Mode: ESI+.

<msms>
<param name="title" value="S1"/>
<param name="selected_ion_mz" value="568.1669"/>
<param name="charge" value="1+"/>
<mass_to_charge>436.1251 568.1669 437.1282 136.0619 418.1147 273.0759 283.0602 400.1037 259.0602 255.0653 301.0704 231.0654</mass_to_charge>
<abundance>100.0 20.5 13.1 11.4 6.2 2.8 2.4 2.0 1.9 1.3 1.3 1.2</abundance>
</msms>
Precursor loses C5H8O4 to 436.1251. Small ions: 136.0619 C5H6N5+. Retention 3.5 min.

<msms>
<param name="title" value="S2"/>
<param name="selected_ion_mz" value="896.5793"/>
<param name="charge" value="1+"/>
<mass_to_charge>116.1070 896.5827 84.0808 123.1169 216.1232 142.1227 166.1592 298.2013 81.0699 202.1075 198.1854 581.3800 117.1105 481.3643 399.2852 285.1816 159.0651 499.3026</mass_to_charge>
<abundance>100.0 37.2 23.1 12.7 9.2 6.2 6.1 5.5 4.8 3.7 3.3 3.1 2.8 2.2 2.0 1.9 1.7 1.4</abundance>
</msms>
Small ions: 166.1592 C11H20N+, 142.1227 C8H16NO+, 123.1169 C9H15+, 116.1070 C6H14NO+, 84.0808 C5H10N+. Commonly read as 84.0808 (lysine or pipecolate immonium), though other structures fit. Retention 3.4 min.

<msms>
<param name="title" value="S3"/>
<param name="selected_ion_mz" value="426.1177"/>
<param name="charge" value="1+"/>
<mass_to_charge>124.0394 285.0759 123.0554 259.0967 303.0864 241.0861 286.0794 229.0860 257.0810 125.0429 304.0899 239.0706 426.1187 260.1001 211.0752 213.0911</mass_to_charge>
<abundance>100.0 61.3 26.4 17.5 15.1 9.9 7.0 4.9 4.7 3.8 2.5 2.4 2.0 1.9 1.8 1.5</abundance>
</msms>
Best ion formula, uncertain: C22H20NO8+. This scan alone may not settle the call. (p = 0.61). Retention 3.3 min.
Fragment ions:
- 426.1187 C22H20NO8+ precursor
- 303.0864 C16H15O6+
- 285.0759 C16H13O5+
- 259.0967 C15H15O4+
- 257.0810 C15H13O4+
- 241.0861 C15H13O3+
- 229.0860 C14H13O3+
- 124.0394 C6H6NO2+

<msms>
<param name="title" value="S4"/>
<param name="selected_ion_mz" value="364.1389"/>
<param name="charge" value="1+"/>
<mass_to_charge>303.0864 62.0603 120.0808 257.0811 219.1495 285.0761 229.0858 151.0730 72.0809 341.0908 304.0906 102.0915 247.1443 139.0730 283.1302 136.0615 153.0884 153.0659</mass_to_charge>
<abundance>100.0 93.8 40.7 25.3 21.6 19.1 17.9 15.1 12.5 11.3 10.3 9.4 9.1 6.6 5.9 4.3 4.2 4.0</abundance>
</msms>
Best ion formula, uncertain: C18H22NO7+. (p = 0.61). Retention 3.2 min.
Fragment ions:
- 303.0864 C16H15O6+ loss of C2H7NO
- 285.0761 C16H13O5+ loss of C2H9NO2
- 257.0811 C15H13O4+
- 229.0858 C14H13O3+
- 136.0615 C4H10NO4+
- 120.0808 C8H10N+
- 102.0915 C5H12NO+
- 72.0809 C4H10N+
- 62.0603 C2H8NO+

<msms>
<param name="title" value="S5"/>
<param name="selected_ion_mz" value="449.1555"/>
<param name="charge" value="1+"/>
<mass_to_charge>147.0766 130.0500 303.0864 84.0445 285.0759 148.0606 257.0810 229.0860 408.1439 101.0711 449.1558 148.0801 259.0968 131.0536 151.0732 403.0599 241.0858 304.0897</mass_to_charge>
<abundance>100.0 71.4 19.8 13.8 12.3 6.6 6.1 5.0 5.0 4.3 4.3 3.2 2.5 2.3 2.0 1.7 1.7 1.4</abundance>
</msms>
C21H25N2O9+; most likely C21H24N2O9 as [M+H]+. No structure assigned. (p = 0.84). Retention 3.2 min.
Structure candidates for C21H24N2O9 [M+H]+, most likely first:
- NC(=O)CCC(NCc1c(O)cc(O)c2c1OC(c1ccc(O)c(O)c1)C(O)C2)C(=O)O (in silico) 15%
- something else 85%
Fragment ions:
- 449.1558 C21H25N2O9+ precursor
- 303.0864 C16H15O6+
- 285.0759 C16H13O5+
- 257.0810 C15H13O4+
- 229.0860 C14H13O3+
- 148.0606 C5H10NO4+
- 147.0766 C5H11N2O3+
- 130.0500 C5H8NO3+
- 101.0711 C4H9N2O+
- 84.0445 C4H6NO+

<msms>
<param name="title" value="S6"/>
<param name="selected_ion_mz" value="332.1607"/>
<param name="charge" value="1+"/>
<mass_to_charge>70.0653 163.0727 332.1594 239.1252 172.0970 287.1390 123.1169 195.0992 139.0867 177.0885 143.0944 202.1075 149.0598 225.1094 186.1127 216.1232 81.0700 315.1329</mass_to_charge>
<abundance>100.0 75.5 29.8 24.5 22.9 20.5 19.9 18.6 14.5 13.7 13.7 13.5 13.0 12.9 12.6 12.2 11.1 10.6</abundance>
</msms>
C17H22N3O4+; most likely C17H21N3O4 as [M+H]+. No structure assigned. (p = 0.87). Retention 3.8 min.
Structure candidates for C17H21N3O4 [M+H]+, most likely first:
- C=C(NC(=O)C1CCCN1)C(=O)NC(Cc1ccccc1)C(=O)O (in silico) 11%
- something else 89%
Fragment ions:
- 332.1594 C17H22N3O4+ precursor
- 287.1390 C16H19N2O3+ loss of CH3NO
- 216.1232 C10H18NO4+
- 202.1075 C9H16NO4+
- 186.1127 C9H16NO3+
- 172.0970 C8H14NO3+
- 149.0598 C9H9O2+
- 139.0867 C7H11N2O+
- 123.1169 C9H15+
- 81.0700 C6H9+
- 70.0653 C4H8N+

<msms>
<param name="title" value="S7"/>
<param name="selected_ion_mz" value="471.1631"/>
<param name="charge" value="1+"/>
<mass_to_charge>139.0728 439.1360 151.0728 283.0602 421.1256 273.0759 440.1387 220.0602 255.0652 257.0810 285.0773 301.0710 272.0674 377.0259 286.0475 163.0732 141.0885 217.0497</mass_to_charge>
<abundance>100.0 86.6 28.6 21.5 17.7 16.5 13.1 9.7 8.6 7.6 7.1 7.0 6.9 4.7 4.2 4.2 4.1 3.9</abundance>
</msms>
Precursor loses CH4O to 439.1360. Candidate ion formulas, none certain: C23H28NaO9+ 0.53. The first would be C23H28O9 as [M+Na]+. Under C23H28NaO9+: fragment formulas: 439.1360 C22H24NaO8+, 301.0710 C16H13O6+, 283.0602 C16H11O5+, 273.0759 C15H13O5+, 257.0810 C15H13O4+, 255.0652 C15H11O4+, 163.0732 C8H12NaO2+, 151.0728 C7H12NaO2+, 141.0885 C6H14NaO2+, 139.0728 C6H12NaO2+. Retention 3.7 min.

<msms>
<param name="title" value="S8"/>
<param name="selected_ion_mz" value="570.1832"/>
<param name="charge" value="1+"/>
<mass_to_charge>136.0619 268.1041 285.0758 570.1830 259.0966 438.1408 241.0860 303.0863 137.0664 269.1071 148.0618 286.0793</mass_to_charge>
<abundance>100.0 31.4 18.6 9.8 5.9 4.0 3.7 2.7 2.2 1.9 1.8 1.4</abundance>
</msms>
Small ions: 136.0619 C5H6N5+. Commonly read as 136.0619 (protonated adenine), though other structures fit. Candidate ion formulas, none certain: C26H28N5O10+ 0.17. Retention 3.3 min.

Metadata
Source: Alternaria
Acquired on: Q Exactive
Preparation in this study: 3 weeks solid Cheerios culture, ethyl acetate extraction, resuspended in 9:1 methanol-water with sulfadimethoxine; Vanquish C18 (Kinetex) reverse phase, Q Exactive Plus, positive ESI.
Material: fungal culture extract
Time: 3 weeks
Extract: ethyl acetate
Method: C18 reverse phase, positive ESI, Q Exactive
Study: Chemical and Genetic Fungal Diversity
